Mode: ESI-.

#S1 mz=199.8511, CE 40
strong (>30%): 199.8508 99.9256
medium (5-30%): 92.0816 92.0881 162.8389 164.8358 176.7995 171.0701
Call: Reads as inorganic or metal-containing ion. Eluted at 939 s.

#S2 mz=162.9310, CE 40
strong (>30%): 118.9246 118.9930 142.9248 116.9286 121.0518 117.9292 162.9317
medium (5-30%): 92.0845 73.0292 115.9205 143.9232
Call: Reads as inorganic or metal-containing ion. The spectrum may be mixed. Eluted at 937 s.

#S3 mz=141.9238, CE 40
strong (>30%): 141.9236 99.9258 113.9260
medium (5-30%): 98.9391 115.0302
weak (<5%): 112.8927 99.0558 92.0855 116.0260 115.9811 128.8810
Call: Reads as inorganic or metal-containing ion. Eluted at 937 s.

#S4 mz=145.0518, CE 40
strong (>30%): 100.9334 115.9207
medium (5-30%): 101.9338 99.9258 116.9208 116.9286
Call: Reads as inorganic or metal-containing ion. The spectrum may be mixed. Eluted at 941 s.

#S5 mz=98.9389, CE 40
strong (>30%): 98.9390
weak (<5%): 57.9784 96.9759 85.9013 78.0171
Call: Reads as inorganic or metal-containing ion. Eluted at 939 s.

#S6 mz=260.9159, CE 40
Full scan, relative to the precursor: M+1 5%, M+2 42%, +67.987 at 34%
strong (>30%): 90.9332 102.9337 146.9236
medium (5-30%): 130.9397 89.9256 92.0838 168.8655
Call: Reads as inorganic or metal-containing ion. Eluted at 937 s.

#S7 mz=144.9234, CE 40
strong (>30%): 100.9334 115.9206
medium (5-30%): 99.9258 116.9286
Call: Reads as inorganic or metal-containing ion. Eluted at 941 s.

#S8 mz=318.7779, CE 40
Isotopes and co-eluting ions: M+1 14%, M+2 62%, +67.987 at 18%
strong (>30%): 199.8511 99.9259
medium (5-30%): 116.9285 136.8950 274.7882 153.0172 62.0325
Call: Reads as inorganic or metal-containing ion. Eluted at 940 s.

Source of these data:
Species: Canis lupus familiaris
Mass spectrometer: Thermo Q Exactive Orbitrap
Material: serum
Sample: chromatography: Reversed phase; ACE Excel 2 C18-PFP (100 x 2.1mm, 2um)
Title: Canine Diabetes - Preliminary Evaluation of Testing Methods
